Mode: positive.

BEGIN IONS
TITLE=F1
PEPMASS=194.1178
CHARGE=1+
58.066 130 C3H8N+
107.049 20 C7H7O+
135.044 480 C8H7O2+
194.118 999 C11H16NO2+ (precursor)
END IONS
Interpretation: [M]+ of C11H16NO2; best candidate, uncertain: (4-carboxyphenyl)methyl-trimethylazanium, C[N+](C)(C)Cc1ccc(C(=O)O)cc1. Confidence 0.58. tR 2 s.
Chance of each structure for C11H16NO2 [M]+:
  (4-carboxyphenyl)methyl-trimethylazanium, C[N+](C)(C)Cc1ccc(C(=O)O)cc1 0.58
  (3-carboxyphenyl)methyl-trimethylazanium, C[N+](C)(C)Cc1cccc(C(=O)O)c1 0.06
  none of these 0.36

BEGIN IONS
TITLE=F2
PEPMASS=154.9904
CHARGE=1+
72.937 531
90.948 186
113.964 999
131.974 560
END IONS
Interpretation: Reads as inorganic or metal-containing ion. Confidence 0.80. tR 3 s.

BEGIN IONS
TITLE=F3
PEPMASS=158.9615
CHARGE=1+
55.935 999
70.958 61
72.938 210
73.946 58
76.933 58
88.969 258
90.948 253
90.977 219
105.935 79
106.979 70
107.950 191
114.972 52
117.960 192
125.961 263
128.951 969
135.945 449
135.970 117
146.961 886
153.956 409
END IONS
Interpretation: Reads as inorganic or metal-containing ion. Confidence 0.80. tR 3 s.

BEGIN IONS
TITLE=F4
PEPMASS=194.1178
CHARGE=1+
58.066 147 C3H8N+
107.049 26 C7H7O+
135.044 477 C8H7O2+
194.118 999 C11H16NO2+ (precursor)
END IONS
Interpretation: [M]+ of C11H16NO2; best candidate, uncertain: (4-carboxyphenyl)methyl-trimethylazanium, C[N+](C)(C)Cc1ccc(C(=O)O)cc1. Confidence 0.58. tR 33 s.
Chance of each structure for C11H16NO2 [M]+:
  (4-carboxyphenyl)methyl-trimethylazanium, C[N+](C)(C)Cc1ccc(C(=O)O)cc1 0.58
  (3-carboxyphenyl)methyl-trimethylazanium, C[N+](C)(C)Cc1cccc(C(=O)O)c1 0.06
  none of these 0.36

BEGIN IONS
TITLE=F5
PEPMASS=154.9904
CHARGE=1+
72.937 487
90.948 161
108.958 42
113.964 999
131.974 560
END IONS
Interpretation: Reads as inorganic or metal-containing ion. Confidence 0.80. tR 33 s.

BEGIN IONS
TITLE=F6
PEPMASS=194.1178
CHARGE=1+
58.066 140 C3H8N+
135.044 444 C8H7O2+
194.118 999 C11H16NO2+ (precursor)
END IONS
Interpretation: [M]+ of C11H16NO2; best candidate, uncertain: (4-carboxyphenyl)methyl-trimethylazanium, C[N+](C)(C)Cc1ccc(C(=O)O)cc1. Confidence 0.58. tR 78 s.
Chance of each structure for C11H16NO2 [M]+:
  (4-carboxyphenyl)methyl-trimethylazanium, C[N+](C)(C)Cc1ccc(C(=O)O)cc1 0.58
  (3-carboxyphenyl)methyl-trimethylazanium, C[N+](C)(C)Cc1cccc(C(=O)O)c1 0.06
  none of these 0.36

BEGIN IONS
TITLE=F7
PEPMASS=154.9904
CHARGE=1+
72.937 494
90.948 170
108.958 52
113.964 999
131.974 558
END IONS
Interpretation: Reads as inorganic or metal-containing ion. Confidence 0.80. tR 119 s.

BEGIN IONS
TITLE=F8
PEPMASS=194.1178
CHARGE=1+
58.066 123 C3H8N+
135.044 509 C8H7O2+
194.118 999 C11H16NO2+ (precursor)
END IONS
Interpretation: [M]+ of C11H16NO2; best candidate, uncertain: (4-carboxyphenyl)methyl-trimethylazanium, C[N+](C)(C)Cc1ccc(C(=O)O)cc1. Confidence 0.58. tR 124 s.
Chance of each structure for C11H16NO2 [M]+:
  (4-carboxyphenyl)methyl-trimethylazanium, C[N+](C)(C)Cc1ccc(C(=O)O)cc1 0.58
  (3-carboxyphenyl)methyl-trimethylazanium, C[N+](C)(C)Cc1cccc(C(=O)O)c1 0.06
  none of these 0.36

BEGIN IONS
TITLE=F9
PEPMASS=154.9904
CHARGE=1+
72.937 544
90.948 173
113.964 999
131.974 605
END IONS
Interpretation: Reads as inorganic or metal-containing ion. Confidence 0.80. tR 165 s.

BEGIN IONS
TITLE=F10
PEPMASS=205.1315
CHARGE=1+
71.029 62
84.960 179
102.970 84
113.964 87
178.120 664 C9H17NNaO+
205.131 999 C10H18N2NaO+ (precursor)
END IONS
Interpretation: Best ion formula, uncertain: C10H18N2NaO+. Confidence 0.79. tR 185 s.

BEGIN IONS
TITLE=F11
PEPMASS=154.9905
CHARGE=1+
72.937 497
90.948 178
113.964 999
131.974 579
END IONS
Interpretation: Reads as inorganic or metal-containing ion. Confidence 0.80. tR 211 s.

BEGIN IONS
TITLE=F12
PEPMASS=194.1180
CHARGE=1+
58.066 144 C3H8N+
107.049 21 C7H7O+
135.044 488 C8H7O2+
194.118 999 C11H16NO2+ (precursor)
END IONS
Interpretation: [M]+ of C11H16NO2; best candidate, uncertain: (4-carboxyphenyl)methyl-trimethylazanium, C[N+](C)(C)Cc1ccc(C(=O)O)cc1. Confidence 0.58. tR 215 s.
Chance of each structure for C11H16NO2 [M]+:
  (4-carboxyphenyl)methyl-trimethylazanium, C[N+](C)(C)Cc1ccc(C(=O)O)cc1 0.58
  (3-carboxyphenyl)methyl-trimethylazanium, C[N+](C)(C)Cc1cccc(C(=O)O)c1 0.06
  none of these 0.36

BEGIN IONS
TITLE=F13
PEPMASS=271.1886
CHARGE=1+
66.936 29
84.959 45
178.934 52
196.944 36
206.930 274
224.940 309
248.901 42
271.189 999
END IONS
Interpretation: Reads as inorganic or metal-containing ion. This scan alone may not settle the call. Confidence 0.78. tR 241 s.

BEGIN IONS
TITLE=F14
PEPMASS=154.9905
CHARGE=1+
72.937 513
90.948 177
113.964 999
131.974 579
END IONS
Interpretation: Reads as inorganic or metal-containing ion. Confidence 0.80. tR 244 s.

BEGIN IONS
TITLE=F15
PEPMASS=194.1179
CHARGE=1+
58.066 152 C3H8N+
111.968 27
135.044 481 C8H7O2+
194.118 999 C11H16NO2+ (precursor)
END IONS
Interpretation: [M]+ of C11H16NO2; best candidate, uncertain: (4-carboxyphenyl)methyl-trimethylazanium, C[N+](C)(C)Cc1ccc(C(=O)O)cc1. Confidence 0.58. tR 246 s.
Chance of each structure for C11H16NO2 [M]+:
  (4-carboxyphenyl)methyl-trimethylazanium, C[N+](C)(C)Cc1ccc(C(=O)O)cc1 0.58
  (3-carboxyphenyl)methyl-trimethylazanium, C[N+](C)(C)Cc1cccc(C(=O)O)c1 0.06
  none of these 0.36

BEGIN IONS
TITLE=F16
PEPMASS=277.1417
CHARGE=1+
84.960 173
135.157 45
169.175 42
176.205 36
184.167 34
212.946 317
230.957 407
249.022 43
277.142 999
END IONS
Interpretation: Ion formula C14H22NaO4+; adduct and structure open. Another ion of the same compound would help confirm this. tR 248 s.

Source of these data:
Sample origin: Homo sapiens
Acquired on: Q Exactive
Material: blood plasma
Clinical group: rheumatoid arthritis
Treatment: Rox diet
Time: 14 days after diet start
Project: Pilot Data - Human Rheumatoid arthritis
